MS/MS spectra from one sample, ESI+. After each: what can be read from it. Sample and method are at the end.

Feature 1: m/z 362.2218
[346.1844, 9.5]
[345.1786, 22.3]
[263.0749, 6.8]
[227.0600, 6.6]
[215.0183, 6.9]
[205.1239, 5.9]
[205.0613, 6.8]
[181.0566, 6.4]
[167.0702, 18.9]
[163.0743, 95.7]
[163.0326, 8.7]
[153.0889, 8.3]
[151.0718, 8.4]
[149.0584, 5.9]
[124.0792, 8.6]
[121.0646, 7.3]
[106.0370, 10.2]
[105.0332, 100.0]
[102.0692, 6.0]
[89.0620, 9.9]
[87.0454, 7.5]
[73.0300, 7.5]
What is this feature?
Small ions: 87.0454 C4H7O2+, 73.0300 C3H5O2+. Elutes at 3.6 min.

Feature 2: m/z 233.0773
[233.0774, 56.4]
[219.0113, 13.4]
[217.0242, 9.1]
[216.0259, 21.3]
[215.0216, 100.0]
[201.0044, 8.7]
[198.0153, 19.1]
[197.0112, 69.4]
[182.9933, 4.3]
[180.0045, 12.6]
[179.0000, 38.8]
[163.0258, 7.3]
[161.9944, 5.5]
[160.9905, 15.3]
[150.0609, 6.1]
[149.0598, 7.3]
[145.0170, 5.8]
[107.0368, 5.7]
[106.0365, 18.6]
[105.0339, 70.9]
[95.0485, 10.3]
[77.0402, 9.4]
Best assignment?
Composition C11H14NaO4+; not identified further. Another ion of the same compound would help confirm this. Some main peaks are unassigned, so the spectrum may be mixed. Elutes at 3.7 min.

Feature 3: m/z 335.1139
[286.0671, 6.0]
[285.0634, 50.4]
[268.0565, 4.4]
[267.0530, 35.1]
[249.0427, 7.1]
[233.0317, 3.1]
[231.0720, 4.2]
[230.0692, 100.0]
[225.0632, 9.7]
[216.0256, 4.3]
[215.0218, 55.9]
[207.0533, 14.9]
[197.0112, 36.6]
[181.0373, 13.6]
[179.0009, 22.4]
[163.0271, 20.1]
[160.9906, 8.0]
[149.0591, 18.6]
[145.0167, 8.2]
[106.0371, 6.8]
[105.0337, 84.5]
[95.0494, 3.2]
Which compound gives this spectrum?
Reads as metal adduct ion. (p = 0.66). Elutes at 3.7 min.

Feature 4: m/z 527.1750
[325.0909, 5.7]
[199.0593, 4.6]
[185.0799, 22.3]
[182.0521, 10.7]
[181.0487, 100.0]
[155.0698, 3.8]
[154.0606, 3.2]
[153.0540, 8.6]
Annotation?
Tentatively COc1cc(C(=O)OCC2OC(Oc3cc(OC)c(OC)c(OC)c3)C(O)C(O)C2O)cc(OC)c1O or a related isomer (C24H30O13, [M+H]+). (p = 0.53). Elutes at 3.7 min.
Chance of each structure for C24H30O13 [M+H]+: COc1cc(C(=O)OCC2OC(Oc3cc(OC)c(OC)c(OC)c3)C(O)C(O)C2O)cc(OC)c1O (0.12) | COc1cc(OC)c(OC2OC(COC(=O)c3cc(OC)c(O)c(OC)c3)C(O)C(O)C2O)c(OC)c1 (in silico) (0.04) | something else (0.84)

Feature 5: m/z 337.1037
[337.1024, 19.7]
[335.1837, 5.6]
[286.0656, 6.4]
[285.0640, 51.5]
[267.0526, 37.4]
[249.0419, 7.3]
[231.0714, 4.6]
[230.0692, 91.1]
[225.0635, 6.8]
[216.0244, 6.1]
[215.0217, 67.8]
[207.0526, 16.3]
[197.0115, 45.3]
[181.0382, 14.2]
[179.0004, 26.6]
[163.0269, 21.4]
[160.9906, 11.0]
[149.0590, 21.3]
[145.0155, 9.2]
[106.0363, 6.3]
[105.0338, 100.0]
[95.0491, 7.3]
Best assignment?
Assigned ions: 105.0338 C7H5O+, 95.0491 C6H7O+. Likely Diethylene glycol dibenzoate, O=C(OCCOCCOC(=O)c1ccccc1)c1ccccc1 (C18H18O5, [M+Na]+). Some main peaks are unassigned, so the spectrum may be mixed. Elutes at 3.7 min.

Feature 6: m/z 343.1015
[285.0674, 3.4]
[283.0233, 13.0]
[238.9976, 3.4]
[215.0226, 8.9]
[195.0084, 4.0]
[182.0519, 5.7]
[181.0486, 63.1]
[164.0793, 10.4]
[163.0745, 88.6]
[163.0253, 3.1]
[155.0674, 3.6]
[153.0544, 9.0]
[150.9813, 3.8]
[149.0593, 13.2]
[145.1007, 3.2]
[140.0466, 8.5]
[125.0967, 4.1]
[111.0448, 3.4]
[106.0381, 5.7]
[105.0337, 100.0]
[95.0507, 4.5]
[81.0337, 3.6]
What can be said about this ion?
Precursor loses C6H10O5 to 181.0486. Tentatively COc1cc(C(=O)OCC2OC(O)C(O)C(O)C2O)cc(OC)c1O or a related isomer (C15H20O10, [M+H-H2O]+). This scan alone may not settle the call. (p = 0.50). Elutes at 3.8 min.
Chance of each structure for C15H20O10 [M+H-H2O]+: COc1cc(C(=O)OCC2OC(O)C(O)C(O)C2O)cc(OC)c1O (0.24) | Benzoic acid + 1O, 2MeO, O-Hex, COc1cc(C(=O)OC2OC(CO)C(O)C(O)C2O)cc(OC)c1O (0.07) | COc1cc(C(=O)OC2C(O)OC(CO)C(O)C2O)cc(OC)c1O (0.04) | COc1cc(C(=O)OC2C(O)C(O)OC(CO)C2O)cc(OC)c1O (in silico) (0.03) | something else (0.62)

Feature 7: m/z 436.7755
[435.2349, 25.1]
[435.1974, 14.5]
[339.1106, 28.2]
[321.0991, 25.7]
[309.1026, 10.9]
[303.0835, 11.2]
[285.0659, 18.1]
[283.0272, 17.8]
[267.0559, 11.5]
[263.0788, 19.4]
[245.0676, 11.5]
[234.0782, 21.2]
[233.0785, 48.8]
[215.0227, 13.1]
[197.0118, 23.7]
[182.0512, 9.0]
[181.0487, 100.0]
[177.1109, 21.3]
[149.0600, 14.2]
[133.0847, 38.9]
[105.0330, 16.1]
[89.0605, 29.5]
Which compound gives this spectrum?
Small ions: 89.0605 C4H9O2+. Elutes at 3.8 min.

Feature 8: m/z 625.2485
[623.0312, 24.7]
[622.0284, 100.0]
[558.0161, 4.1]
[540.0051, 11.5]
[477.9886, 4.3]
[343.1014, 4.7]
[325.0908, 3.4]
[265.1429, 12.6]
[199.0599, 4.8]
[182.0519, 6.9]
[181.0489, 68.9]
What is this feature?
Fragment formulas: 343.1014 C15H19O9+, 265.1429 C15H21O4+, 199.0599 C9H11O5+, 181.0489 C9H9O4+. Best ion formula, uncertain: C30H41O14+. Some main peaks are unassigned, so the spectrum may be mixed. Elutes at 3.8 min.

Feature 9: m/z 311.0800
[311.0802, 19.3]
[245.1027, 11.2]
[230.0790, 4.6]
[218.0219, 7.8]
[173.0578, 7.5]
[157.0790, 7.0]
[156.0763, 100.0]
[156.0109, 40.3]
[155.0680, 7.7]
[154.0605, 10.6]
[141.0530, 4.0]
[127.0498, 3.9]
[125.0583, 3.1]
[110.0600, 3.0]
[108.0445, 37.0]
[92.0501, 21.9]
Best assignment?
Likely Sulfadimethoxine, COc1cc(NS(=O)(=O)c2ccc(N)cc2)nc(OC)n1 (C12H14N4O4S, [M+H]+). Class: Benzene and substituted derivatives. (p = 0.79). Elutes at 3.9 min.
Chance of each structure for C12H14N4O4S [M+H]+: Sulfadimethoxine, COc1cc(NS(=O)(=O)c2ccc(N)cc2)nc(OC)n1 (0.79) | sulphamoprine, COc1cc(OC)nc(NS(=O)(=O)c2ccc(N)cc2)n1 (0.09) | Sulfadoxine, COc1ncnc(NS(=O)(=O)c2ccc(N)cc2)c1OC (0.05) | something else (0.07)

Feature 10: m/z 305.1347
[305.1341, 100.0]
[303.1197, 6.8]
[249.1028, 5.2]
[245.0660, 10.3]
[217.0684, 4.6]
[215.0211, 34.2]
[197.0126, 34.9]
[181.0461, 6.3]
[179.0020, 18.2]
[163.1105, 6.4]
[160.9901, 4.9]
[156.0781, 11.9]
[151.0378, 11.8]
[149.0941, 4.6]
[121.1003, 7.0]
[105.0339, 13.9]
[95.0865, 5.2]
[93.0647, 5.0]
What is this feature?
Best ion formula, uncertain: C15H22NaO5+. This scan alone may not settle the call. Elutes at 3.9 min.

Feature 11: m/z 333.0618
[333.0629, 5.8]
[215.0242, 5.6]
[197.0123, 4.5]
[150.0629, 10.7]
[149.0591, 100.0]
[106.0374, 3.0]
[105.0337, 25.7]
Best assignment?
Likely Sulfadimethoxine, COc1cc(NS(=O)(=O)c2ccc(N)cc2)nc(OC)n1 (C12H14N4O4S, [M+Na]+). Another ion of the same compound would help confirm this. (p = 0.73). Elutes at 3.9 min.

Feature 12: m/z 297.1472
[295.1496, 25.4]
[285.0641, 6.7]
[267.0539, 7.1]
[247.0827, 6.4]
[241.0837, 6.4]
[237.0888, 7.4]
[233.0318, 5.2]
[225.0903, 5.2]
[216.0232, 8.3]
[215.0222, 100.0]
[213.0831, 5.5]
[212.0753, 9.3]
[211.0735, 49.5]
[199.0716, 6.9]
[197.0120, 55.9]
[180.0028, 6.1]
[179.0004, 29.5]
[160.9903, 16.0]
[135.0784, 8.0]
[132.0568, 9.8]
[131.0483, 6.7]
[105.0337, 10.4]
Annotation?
Composition C19H21O3+; not identified further. This scan alone may not settle the call. Some main peaks are unassigned, so the spectrum may be mixed. Elutes at 3.9 min.

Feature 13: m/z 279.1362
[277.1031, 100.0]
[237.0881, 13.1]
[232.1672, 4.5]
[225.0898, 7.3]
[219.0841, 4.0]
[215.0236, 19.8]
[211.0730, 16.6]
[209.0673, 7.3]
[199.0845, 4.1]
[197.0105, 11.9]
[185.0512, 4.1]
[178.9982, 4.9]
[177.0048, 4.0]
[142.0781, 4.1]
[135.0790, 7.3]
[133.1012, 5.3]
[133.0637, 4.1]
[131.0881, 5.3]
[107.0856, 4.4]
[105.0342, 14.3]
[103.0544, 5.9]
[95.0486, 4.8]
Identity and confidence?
Precursor loses C3H6 to 237.0881, C5H8 to 211.0730. Best ion formula, uncertain: C19H19O2+. Another ion of the same compound would help confirm this. Some main peaks are unassigned, so the spectrum may be mixed. Elutes at 3.9 min.

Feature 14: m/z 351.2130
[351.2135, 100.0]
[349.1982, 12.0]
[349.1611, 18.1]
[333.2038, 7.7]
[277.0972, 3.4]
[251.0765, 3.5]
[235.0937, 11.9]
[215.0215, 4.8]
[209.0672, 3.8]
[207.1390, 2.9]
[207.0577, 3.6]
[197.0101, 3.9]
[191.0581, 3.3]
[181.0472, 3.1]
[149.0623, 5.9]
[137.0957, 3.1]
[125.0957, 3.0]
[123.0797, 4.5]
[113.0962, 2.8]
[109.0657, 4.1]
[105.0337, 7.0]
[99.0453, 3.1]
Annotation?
Precursor loses H2O to 333.2038. Composition C20H31O5+; not identified further. This scan alone may not settle the call. Elutes at 3.9 min.

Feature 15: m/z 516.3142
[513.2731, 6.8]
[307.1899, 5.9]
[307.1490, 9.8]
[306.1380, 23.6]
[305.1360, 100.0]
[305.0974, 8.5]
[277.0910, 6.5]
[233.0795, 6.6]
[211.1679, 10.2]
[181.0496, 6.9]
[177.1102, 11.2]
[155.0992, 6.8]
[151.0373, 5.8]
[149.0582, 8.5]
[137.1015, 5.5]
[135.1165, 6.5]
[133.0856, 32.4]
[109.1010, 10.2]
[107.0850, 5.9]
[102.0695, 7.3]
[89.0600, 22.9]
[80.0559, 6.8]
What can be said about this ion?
Best ion formula, uncertain: C26H46NO9+. This scan alone may not settle the call. Some main peaks are unassigned, so the spectrum may be mixed. Elutes at 4.0 min.

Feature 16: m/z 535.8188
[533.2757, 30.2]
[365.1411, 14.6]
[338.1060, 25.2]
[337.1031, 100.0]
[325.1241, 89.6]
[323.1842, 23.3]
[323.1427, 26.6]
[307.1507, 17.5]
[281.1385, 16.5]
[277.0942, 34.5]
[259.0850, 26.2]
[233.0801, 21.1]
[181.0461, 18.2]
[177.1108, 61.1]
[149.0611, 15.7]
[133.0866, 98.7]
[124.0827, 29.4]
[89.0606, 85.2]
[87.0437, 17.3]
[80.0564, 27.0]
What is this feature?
Small ions: 89.0606 C4H9O2+, 87.0437 C4H7O2+. Elutes at 4.0 min.

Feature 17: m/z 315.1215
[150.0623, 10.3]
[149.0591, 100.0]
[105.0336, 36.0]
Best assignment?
Likely Diethylene glycol dibenzoate, O=C(OCCOCCOC(=O)c1ccccc1)c1ccccc1 (C18H18O5, [M+H]+). This scan alone may not settle the call. (p = 0.83). Elutes at 4.0 min.
Chance of each structure for C18H18O5 [M+H]+: Diethylene glycol dibenzoate, O=C(OCCOCCOC(=O)c1ccccc1)c1ccccc1 (0.83) | something else (0.17)

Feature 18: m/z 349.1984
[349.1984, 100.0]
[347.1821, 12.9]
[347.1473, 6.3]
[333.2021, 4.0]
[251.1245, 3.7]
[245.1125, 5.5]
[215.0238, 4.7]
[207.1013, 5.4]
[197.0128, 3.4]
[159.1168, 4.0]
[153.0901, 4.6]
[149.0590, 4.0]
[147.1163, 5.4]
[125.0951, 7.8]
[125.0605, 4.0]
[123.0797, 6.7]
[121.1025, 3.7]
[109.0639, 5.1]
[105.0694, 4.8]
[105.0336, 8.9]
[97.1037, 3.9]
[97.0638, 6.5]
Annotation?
Best ion formula, uncertain: C20H29O5+. This scan alone may not settle the call. (p = 0.81). Elutes at 4.1 min.

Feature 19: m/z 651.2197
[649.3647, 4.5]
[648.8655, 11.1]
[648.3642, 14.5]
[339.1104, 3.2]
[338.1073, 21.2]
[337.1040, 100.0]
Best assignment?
Best ion formula, uncertain: C36H36NaO10+. (p = 0.87). Elutes at 4.1 min.

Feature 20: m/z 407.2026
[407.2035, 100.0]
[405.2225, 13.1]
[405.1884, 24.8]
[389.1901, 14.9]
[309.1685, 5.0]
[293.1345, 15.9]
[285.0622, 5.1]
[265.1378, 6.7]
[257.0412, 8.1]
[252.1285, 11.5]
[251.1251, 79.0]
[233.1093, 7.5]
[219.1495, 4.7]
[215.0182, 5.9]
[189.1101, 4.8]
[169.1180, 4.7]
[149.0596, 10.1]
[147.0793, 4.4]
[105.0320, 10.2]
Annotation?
Precursor loses H2O to 389.1901. Main product ions: 389.1901 C20H30NaO6+, 293.1345 C14H22NaO5+. Best ion formula, uncertain: C20H32NaO7+. (p = 0.56). Elutes at 4.2 min.

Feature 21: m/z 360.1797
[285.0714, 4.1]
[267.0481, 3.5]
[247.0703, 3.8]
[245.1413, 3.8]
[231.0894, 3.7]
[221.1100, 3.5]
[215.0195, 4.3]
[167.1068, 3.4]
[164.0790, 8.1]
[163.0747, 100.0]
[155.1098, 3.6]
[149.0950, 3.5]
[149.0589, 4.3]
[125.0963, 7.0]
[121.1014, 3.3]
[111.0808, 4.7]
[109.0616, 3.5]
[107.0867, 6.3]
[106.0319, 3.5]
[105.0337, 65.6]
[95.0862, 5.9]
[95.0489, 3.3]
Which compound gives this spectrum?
Tentatively Di(propylene glycol) dibenzoate, CC(COCC(C)OC(=O)c1ccccc1)OC(=O)c1ccccc1 (C20H22O5, [M+NH4]+). Class: Benzene and substituted derivatives. (p = 0.60). Elutes at 4.2 min.
Chance of each structure for C20H22O5 [M+NH4]+: Di(propylene glycol) dibenzoate, CC(COCC(C)OC(=O)c1ccccc1)OC(=O)c1ccccc1 (0.60) | 2-(2-benzoyloxypropoxy)propyl benzoate, CC(COC(=O)c1ccccc1)OCC(C)OC(=O)c1ccccc1 (0.14) | 2-(1-benzoyloxypropan-2-yloxy)propyl benzoate, CC(COC(=O)c1ccccc1)OC(C)COC(=O)c1ccccc1 (0.06) | 3-(3-benzoyloxypropoxy)propyl benzoate, O=C(OCCCOCCCOC(=O)c1ccccc1)c1ccccc1 (0.04) | something else (0.16)

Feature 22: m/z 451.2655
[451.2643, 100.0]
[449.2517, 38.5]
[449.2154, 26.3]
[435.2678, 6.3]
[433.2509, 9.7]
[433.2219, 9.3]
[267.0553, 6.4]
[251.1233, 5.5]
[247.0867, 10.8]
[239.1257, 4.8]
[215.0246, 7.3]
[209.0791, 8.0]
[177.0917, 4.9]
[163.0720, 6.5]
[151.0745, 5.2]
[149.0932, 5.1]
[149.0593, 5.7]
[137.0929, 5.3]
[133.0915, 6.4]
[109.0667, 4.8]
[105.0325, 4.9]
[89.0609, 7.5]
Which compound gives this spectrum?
Precursor loses H2O to 433.2509. Small ions: 109.0667 C7H9O+, 89.0609 C4H9O2+. Elutes at 4.2 min.

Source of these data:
Sample origin: Homo sapiens
Acquired on: maXis
Preparation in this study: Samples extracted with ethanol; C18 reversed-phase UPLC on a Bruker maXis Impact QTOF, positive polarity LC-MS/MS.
Method: C18 RP-UPLC maXis Impact positive mode
Clinical group: healthy late preterm infant
Material: oral cavity swab
